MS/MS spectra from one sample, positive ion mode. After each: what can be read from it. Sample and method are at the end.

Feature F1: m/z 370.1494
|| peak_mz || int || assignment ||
|| 335.1125 || 999 ||  ||
|| 353.1235 || 923 || C17H21O8+ (NH3 lost) ||
|| 335.1497 || 706 ||  ||
|| 307.1181 || 634 || C16H19O6+ (CH5NO2 lost) ||
|| 289.1075 || 593 || C16H17O5+ (CH7NO3 lost) ||
|| 317.1389 || 492 ||  ||
|| 317.1020 || 468 || C17H17O6+ (2 H2O + NH3 lost) ||
|| 289.1434 || 393 ||  ||
|| 353.1611 || 376 ||  ||
|| 370.1502 || 325 || C17H24NO8+ precursor ||
|| 352.1405 || 322 || C17H22NO7+ (H2O lost) ||
|| 261.1127 || 307 || C15H17O4+ (C2H7NO4 lost) ||
|| 271.1330 || 300 ||  ||
|| 243.1020 || 250 || C15H15O3+ (C2H9NO5 lost) ||
ID: The ion is C17H24NO8+. Confidence 0.99. Retention 4.0 min.

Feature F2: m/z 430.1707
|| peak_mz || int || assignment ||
|| 395.1321 || 999 ||  ||
|| 349.1284 || 704 || C18H21O7+ (CH7NO3 lost) ||
|| 377.1228 || 642 ||  ||
|| 331.1178 || 555 || C18H19O6+ (CH9NO4 lost) ||
|| 367.1393 || 420 || C18H23O8+ (CH5NO2 lost) ||
|| 303.1232 || 351 || C17H19O5+ (C2H9NO5 lost) ||
|| 413.1422 || 345 ||  ||
|| 377.1614 || 296 ||  ||
|| 285.1126 || 294 || C17H17O4+ (C2H11NO6 lost) ||
|| 359.1125 || 290 ||  ||
|| 321.1337 || 280 || C17H21O6+ (C2H7NO4 lost) ||
|| 331.1548 || 275 ||  ||
|| 289.1075 || 254 || C16H17O5+ (C3H11NO5 lost) ||
|| 335.1125 || 252 ||  ||
ID: Ion C19H28NO10+, likely [M+NH4]+ of C19H24O10; structure open. Confidence 0.98. Retention 4.2 min.

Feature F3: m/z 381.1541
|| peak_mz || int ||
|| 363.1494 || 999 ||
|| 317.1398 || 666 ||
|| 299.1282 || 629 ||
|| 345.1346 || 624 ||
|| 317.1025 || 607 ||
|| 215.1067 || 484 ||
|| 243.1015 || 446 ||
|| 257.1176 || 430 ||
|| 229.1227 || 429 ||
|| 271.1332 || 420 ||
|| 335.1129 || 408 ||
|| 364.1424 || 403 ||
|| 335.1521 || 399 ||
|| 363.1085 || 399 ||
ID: Mass differences fit 2 H2O to 345.1346, C2H6O to 335.1129, CH2O2 + H2O to 317.1398. Retention 4.0 min.

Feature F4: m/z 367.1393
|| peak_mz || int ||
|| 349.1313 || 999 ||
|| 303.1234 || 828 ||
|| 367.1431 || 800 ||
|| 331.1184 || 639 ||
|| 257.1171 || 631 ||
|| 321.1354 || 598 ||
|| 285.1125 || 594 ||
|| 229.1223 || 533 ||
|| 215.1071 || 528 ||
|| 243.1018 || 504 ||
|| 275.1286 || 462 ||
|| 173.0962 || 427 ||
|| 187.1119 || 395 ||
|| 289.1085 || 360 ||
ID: Mass differences fit 2 H2O to 331.1184, CH2O2 to 321.1354, CH2O2 + H2O to 303.1234. Fragments with one fitting formula: 173.0962 C12H13O+. Retention 4.3 min.

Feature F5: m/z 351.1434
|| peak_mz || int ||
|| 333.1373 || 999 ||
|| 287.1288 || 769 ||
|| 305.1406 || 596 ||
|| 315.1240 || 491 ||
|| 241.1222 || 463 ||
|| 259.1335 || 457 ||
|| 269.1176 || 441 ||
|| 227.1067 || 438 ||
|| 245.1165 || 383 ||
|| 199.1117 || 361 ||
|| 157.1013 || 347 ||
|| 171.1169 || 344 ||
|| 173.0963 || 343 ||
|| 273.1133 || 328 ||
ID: Mass differences fit 2 H2O to 315.1240, CH2O2 + H2O to 287.1288. Fragments with one fitting formula: 173.0963 C12H13O+, 157.1013 C12H13+. Retention 4.3 min.

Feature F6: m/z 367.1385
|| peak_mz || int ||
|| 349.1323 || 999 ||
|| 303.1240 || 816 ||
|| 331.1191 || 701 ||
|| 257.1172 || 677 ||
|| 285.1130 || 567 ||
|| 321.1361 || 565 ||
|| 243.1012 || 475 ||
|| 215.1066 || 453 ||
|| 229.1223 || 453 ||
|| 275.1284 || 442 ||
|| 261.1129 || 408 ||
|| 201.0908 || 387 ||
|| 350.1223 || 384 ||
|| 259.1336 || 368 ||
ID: Mass differences fit 2 H2O to 331.1191, CH2O2 + H2O to 303.1240. Retention 4.0 min.

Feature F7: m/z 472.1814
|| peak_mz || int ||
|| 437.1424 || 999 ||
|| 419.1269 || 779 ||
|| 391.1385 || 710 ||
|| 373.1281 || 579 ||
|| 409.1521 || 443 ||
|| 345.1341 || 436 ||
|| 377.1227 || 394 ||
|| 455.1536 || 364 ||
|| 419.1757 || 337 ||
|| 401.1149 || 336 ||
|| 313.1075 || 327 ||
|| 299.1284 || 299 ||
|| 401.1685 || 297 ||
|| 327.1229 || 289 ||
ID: The ion is C21H30NO11+. Retention 4.2 min.

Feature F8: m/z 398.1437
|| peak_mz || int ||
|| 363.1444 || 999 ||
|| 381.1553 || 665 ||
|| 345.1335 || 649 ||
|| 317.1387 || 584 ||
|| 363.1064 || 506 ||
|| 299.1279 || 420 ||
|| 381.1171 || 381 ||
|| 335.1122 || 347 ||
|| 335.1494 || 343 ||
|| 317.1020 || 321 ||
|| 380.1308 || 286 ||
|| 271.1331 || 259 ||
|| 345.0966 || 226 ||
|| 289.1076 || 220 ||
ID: The ion is C18H24NO9+. Retention 4.1 min.

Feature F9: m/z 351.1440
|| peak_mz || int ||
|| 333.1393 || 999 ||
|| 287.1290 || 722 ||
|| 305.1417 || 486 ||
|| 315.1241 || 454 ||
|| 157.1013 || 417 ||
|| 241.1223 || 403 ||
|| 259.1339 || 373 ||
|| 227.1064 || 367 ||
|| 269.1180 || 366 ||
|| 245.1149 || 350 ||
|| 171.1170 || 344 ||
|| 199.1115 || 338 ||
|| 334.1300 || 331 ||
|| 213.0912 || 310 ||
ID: Mass differences fit 2 H2O to 315.1241, CH2O2 + H2O to 287.1290. Fragments with one fitting formula: 171.1170 C13H15+, 157.1013 C12H13+. Retention 4.1 min.

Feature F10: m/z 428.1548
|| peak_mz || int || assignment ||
|| 393.1175 || 999 ||  ||
|| 393.1560 || 949 ||  ||
|| 375.1447 || 803 ||  ||
|| 347.1128 || 697 || C18H19O7+ (CH7NO3 lost) ||
|| 329.1393 || 630 ||  ||
|| 347.1501 || 574 ||  ||
|| 365.1234 || 566 || C18H21O8+ (CH5NO2 lost) ||
|| 375.1067 || 524 ||  ||
|| 411.1283 || 487 ||  ||
|| 301.1075 || 467 || C17H17O5+ (C2H9NO5 lost) ||
|| 411.1681 || 417 ||  ||
|| 357.1343 || 379 ||  ||
|| 329.1023 || 365 || C18H17O6+ (CH9NO4 lost) ||
|| 301.1439 || 358 || C18H21O4+ (CH5NO6 lost) ||
ID: Ion C19H26NO10+, likely [M+NH4]+ of C19H22O10; structure open. Confidence 0.92. Retention 4.2 min.

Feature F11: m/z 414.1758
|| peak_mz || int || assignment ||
|| 379.1387 || 999 ||  ||
|| 333.1334 || 684 || C18H21O6+ (CH7NO3 lost) ||
|| 361.1283 || 679 ||  ||
|| 397.1497 || 510 || C19H25O9+ (NH3 lost) ||
|| 351.1441 || 437 || C18H23O7+ (CH5NO2 lost) ||
|| 315.1228 || 420 || C18H19O5+ (CH9NO4 lost) ||
|| 287.1280 || 326 || C17H19O4+ (C2H9NO5 lost) ||
|| 319.1182 || 239 || C17H19O6+ (C2H9NO3 lost) ||
|| 343.1172 || 234 ||  ||
|| 273.1122 || 225 || C16H17O4+ (C3H11NO5 lost) ||
|| 361.1658 || 212 ||  ||
|| 379.1006 || 207 ||  ||
|| 305.1384 || 204 || C17H21O5+ (C2H7NO4 lost) ||
|| 301.1071 || 193 || C17H17O5+ (C2H11NO4 lost) ||
ID: Ion C19H28NO9+, likely [M+NH4]+ of C19H24O9; structure open. Confidence 0.99. Retention 4.3 min.

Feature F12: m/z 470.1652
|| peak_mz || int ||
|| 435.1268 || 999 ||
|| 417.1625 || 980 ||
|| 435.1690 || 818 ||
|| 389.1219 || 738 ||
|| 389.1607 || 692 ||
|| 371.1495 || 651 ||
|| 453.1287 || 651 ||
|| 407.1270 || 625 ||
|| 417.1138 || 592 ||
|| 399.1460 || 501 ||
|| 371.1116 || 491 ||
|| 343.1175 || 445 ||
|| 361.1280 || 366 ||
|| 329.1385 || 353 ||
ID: Best ion formula, uncertain: C21H28NO11+. This ion alone may not settle the call. Retention 4.2 min.

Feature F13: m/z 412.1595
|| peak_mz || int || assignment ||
|| 377.1231 || 999 ||  ||
|| 395.1346 || 784 || C19H23O9+ (NH3 lost) ||
|| 331.1177 || 622 || C18H19O6+ (CH7NO3 lost) ||
|| 349.1289 || 552 || C18H21O7+ (CH5NO2 lost) ||
|| 359.1124 || 489 ||  ||
|| 359.1500 || 452 ||  ||
|| 377.1616 || 443 ||  ||
|| 313.1071 || 353 || C18H17O5+ (CH9NO4 lost) ||
|| 331.1545 || 323 ||  ||
|| 394.1496 || 315 ||  ||
|| 313.1440 || 308 ||  ||
|| 285.1129 || 283 || C17H17O4+ (C2H9NO5 lost) ||
|| 303.1229 || 275 || C17H19O5+ (C2H7NO4 lost) ||
|| 395.1726 || 242 ||  ||
ID: Ion C19H26NO9+, likely [M+NH4]+ of C19H22O9; structure open. Confidence 0.91. Retention 4.1 min.

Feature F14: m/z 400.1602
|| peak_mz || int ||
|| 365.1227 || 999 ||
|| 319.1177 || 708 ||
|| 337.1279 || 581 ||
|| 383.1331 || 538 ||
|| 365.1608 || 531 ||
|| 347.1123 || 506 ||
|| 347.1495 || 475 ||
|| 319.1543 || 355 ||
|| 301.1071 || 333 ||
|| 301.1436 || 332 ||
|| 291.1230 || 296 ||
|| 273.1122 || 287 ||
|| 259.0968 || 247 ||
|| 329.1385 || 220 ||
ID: Ion C18H26NO9+, likely [M+NH4]+ of C18H22O9; structure open. Retention 4.3 min.

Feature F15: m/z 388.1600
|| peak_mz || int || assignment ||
|| 353.1230 || 999 ||  ||
|| 307.1177 || 798 || C16H19O6+ (CH7NO3 lost) ||
|| 335.1125 || 656 ||  ||
|| 325.1283 || 599 || C16H21O7+ (CH5NO2 lost) ||
|| 289.1074 || 497 || C16H17O5+ (CH9NO4 lost) ||
|| 371.1320 || 371 ||  ||
|| 261.1125 || 363 || C15H17O4+ (C2H9NO5 lost) ||
|| 335.1493 || 324 ||  ||
|| 247.0965 || 294 || C14H15O4+ (C3H11NO5 lost) ||
|| 293.1022 || 272 || C15H17O6+ (C2H9NO3 lost) ||
|| 353.1606 || 271 ||  ||
|| 279.1230 || 266 || C15H19O5+ (C2H7NO4 lost) ||
|| 317.1019 || 250 ||  ||
|| 311.1127 || 232 || C15H19O7+ (C2H7NO2 lost) ||
ID: Ion C17H26NO9+, likely [M+NH4]+ of C17H22O9; structure open. Likely class: Prenol lipids. Confidence 0.99. Retention 4.1 min.

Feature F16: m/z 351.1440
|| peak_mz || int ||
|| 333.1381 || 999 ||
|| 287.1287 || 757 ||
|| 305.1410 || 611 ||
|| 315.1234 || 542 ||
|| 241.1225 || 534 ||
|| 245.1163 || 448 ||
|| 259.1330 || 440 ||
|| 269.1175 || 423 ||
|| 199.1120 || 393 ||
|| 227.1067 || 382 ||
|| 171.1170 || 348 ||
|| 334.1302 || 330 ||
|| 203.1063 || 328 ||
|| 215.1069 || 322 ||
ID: Mass differences fit 2 H2O to 315.1234, CH2O2 + H2O to 287.1287. Fragments with one fitting formula: 171.1170 C13H15+. Retention 4.2 min.

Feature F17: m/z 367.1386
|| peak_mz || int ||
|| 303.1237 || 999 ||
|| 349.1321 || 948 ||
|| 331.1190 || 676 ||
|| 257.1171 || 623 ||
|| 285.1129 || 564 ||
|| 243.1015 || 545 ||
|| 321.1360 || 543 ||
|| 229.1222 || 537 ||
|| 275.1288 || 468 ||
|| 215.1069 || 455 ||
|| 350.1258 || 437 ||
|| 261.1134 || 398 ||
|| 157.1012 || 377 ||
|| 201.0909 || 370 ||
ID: Mass differences fit 2 H2O to 331.1190, CH2O2 + H2O to 303.1237. Fragments with one fitting formula: 157.1012 C12H13+. Retention 4.2 min.

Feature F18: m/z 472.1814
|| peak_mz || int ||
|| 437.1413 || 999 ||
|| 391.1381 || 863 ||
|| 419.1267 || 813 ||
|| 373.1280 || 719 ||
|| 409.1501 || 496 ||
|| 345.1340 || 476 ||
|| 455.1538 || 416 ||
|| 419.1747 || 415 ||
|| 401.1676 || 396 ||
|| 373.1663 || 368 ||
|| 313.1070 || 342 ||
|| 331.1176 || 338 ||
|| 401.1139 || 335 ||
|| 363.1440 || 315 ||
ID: Ion C21H30NO11+, likely [M+NH4]+ of C21H26O11; structure open. Retention 4.3 min.

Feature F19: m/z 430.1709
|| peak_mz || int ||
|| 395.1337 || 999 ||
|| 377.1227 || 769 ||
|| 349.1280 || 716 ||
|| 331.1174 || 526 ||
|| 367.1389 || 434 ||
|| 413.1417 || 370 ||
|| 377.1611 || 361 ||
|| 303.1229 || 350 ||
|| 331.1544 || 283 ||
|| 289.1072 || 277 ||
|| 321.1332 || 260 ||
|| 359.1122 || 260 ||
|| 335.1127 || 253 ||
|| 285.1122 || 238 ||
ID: Ion C19H28NO10+, likely [M+NH4]+ of C19H24O10; structure open. Retention 4.3 min.

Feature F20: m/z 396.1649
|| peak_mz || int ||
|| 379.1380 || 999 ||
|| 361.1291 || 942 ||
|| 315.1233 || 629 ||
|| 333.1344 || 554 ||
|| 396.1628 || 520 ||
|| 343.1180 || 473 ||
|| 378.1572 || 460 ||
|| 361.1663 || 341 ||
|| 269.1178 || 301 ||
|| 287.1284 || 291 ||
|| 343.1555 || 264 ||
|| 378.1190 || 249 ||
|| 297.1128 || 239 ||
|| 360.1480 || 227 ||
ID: Mass differences fit H2O + NH3 to 361.1291. Retention 4.2 min.

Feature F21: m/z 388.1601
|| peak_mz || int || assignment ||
|| 353.1230 || 999 ||  ||
|| 307.1176 || 711 ||  ||
|| 335.1124 || 613 ||  ||
|| 325.1277 || 587 ||  ||
|| 289.1074 || 424 || C16H17O5+ (CH9NO4 lost) ||
|| 371.1340 || 390 || C17H23O9+ (NH3 lost) ||
|| 335.1492 || 340 ||  ||
|| 261.1123 || 300 || C15H17O4+ (C2H9NO5 lost) ||
|| 247.0964 || 288 || C14H15O4+ (C3H11NO5 lost) ||
|| 353.1603 || 282 ||  ||
|| 293.1023 || 265 || C15H17O6+ (C2H9NO3 lost) ||
|| 279.1229 || 240 || C15H19O5+ (C2H7NO4 lost) ||
|| 289.1433 || 230 ||  ||
|| 219.1017 || 229 || C13H15O3+ (C4H11NO6 lost) ||
ID: Ion C17H26NO9+, likely [M+NH4]+ of C17H22O9; structure open. Likely class: Prenol lipids. Confidence 0.99. Retention 4.2 min.

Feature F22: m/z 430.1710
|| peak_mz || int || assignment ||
|| 395.1325 || 999 ||  ||
|| 377.1229 || 729 ||  ||
|| 349.1283 || 717 || C18H21O7+ (CH7NO3 lost) ||
|| 331.1175 || 543 ||  ||
|| 367.1393 || 450 || C18H23O8+ (CH5NO2 lost) ||
|| 303.1231 || 350 || C17H19O5+ (C2H9NO5 lost) ||
|| 413.1439 || 335 ||  ||
|| 359.1122 || 320 ||  ||
|| 335.1127 || 274 || C17H19O7+ (C2H9NO3 lost) ||
|| 285.1124 || 232 || C17H17O4+ (C2H11NO6 lost) ||
|| 289.1076 || 229 || C16H17O5+ (C3H11NO5 lost) ||
|| 321.1336 || 228 || C17H21O6+ (C2H7NO4 lost) ||
|| 377.1611 || 215 ||  ||
|| 313.1071 || 214 || C18H17O5+ (CH11NO5 lost) ||
ID: Ion C19H28NO10+, likely [M+NH4]+ of C19H24O10; structure open. Confidence 0.98. Retention 4.0 min.

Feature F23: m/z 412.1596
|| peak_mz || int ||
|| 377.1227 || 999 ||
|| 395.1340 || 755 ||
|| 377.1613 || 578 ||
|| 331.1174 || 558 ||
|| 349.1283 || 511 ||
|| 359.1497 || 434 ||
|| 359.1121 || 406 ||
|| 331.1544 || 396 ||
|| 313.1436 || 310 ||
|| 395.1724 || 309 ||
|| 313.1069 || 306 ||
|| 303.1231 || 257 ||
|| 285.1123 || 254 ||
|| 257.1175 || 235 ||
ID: The ion is C19H26NO9+. Retention 4.3 min.

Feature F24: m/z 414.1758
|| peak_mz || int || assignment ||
|| 379.1388 || 999 ||  ||
|| 333.1335 || 682 || C18H21O6+ (CH7NO3 lost) ||
|| 361.1282 || 676 ||  ||
|| 397.1495 || 523 || C19H25O9+ (NH3 lost) ||
|| 315.1227 || 513 ||  ||
|| 351.1441 || 458 || C18H23O7+ (CH5NO2 lost) ||
|| 287.1279 || 332 || C17H19O4+ (C2H9NO5 lost) ||
|| 379.1005 || 281 ||  ||
|| 343.1176 || 260 ||  ||
|| 319.1179 || 245 || C17H19O6+ (C2H9NO3 lost) ||
|| 305.1385 || 222 || C17H21O5+ (C2H7NO4 lost) ||
|| 273.1120 || 220 || C16H17O4+ (C3H11NO5 lost) ||
|| 301.1072 || 212 || C17H17O5+ (C2H11NO4 lost) ||
|| 351.1066 || 212 ||  ||
ID: Ion C19H28NO9+, likely [M+NH4]+ of C19H24O9; structure open. Confidence 0.98. Retention 4.2 min.

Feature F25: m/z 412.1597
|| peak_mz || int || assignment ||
|| 377.1230 || 999 ||  ||
|| 395.1343 || 757 || C19H23O9+ (NH3 lost) ||
|| 331.1178 || 610 || C18H19O6+ (CH7NO3 lost) ||
|| 349.1290 || 580 || C18H21O7+ (CH5NO2 lost) ||
|| 377.1613 || 536 ||  ||
|| 359.1499 || 469 ||  ||
|| 359.1127 || 441 || C19H19O7+ (2 H2O + NH3 lost) ||
|| 331.1544 || 356 ||  ||
|| 303.1232 || 315 || C17H19O5+ (C2H7NO4 lost) ||
|| 313.1437 || 311 ||  ||
|| 395.1728 || 288 ||  ||
|| 285.1126 || 269 || C17H17O4+ (C2H9NO5 lost) ||
|| 412.1603 || 264 || C19H26NO9+ precursor ||
|| 313.1074 || 264 || C18H17O5+ (CH9NO4 lost) ||
ID: The ion is C19H26NO9+. Confidence 0.99. Retention 4.2 min.

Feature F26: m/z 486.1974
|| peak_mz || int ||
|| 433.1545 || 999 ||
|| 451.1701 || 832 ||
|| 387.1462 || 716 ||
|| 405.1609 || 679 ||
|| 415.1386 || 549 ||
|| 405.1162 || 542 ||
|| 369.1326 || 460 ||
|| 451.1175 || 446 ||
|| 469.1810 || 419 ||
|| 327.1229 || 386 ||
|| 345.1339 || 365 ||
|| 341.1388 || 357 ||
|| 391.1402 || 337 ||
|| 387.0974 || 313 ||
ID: Ion C22H32NO11+, likely [M+NH4]+ of C22H28O11; structure open. Retention 4.1 min.

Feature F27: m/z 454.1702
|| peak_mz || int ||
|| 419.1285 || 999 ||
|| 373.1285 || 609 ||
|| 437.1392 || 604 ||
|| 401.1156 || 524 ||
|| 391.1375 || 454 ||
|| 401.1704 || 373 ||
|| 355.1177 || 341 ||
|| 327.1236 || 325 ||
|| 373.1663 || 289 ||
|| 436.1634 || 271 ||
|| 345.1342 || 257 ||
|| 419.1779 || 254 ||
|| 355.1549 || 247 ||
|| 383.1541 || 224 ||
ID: Best ion formula, uncertain: C21H28NO10+. A better scan would help confirm this. Retention 4.2 min.

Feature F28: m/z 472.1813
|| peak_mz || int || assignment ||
|| 437.1437 || 999 ||  ||
|| 419.1295 || 798 ||  ||
|| 391.1385 || 633 ||  ||
|| 373.1286 || 555 || C20H21O7+ (CH9NO4 lost) ||
|| 409.1528 || 441 ||  ||
|| 327.1229 || 389 || C19H19O5+ (C2H11NO6 lost) ||
|| 345.1338 || 384 || C19H21O6+ (C2H9NO5 lost) ||
|| 455.1563 || 356 || C21H27O11+ (NH3 lost) ||
|| 377.1233 || 338 || C19H21O8+ (C2H9NO3 lost) ||
|| 401.1686 || 328 || C18H27NO9+• ||
|| 355.1160 || 302 ||  ||
|| 401.1150 || 297 ||  ||
|| 373.1700 || 269 ||  ||
|| 359.1129 || 266 || C19H19O7+ (C2H11NO4 lost) ||
ID: The ion is C21H30NO11+. Confidence 1.00. Retention 4.1 min.

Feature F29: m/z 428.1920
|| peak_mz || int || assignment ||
|| 393.1176 || 999 ||  ||
|| 393.1555 || 971 || C20H25O8+ (H2O + NH3 lost) ||
|| 375.1443 || 853 || C20H23O7+ (2 H2O + NH3 lost) ||
|| 347.1125 || 701 ||  ||
|| 347.1498 || 681 || C19H23O6+ (CH7NO3 lost) ||
|| 365.1231 || 605 ||  ||
|| 329.1390 || 603 || C19H21O5+ (CH9NO4 lost) ||
|| 375.1064 || 490 ||  ||
|| 411.1769 || 423 ||  ||
|| 411.1275 || 414 ||  ||
|| 301.1075 || 406 || C17H17O5+ (C3H13NO4 lost) ||
|| 329.1019 || 391 ||  ||
|| 357.1336 || 372 || C20H21O6+ (H9NO3 lost) ||
|| 301.1438 || 366 || C18H21O4+ (C2H9NO5 lost) ||
ID: Ion C20H30NO9+, likely [M+NH4]+ of C20H26O9; structure open. Confidence 0.96. Retention 4.2 min.

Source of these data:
Source given for the study: environmental samples
MS platform: Q Exactive
Preparation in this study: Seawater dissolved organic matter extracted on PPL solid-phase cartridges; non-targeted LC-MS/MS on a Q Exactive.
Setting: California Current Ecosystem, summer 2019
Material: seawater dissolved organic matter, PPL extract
Extract: PPL solid-phase extraction
Study: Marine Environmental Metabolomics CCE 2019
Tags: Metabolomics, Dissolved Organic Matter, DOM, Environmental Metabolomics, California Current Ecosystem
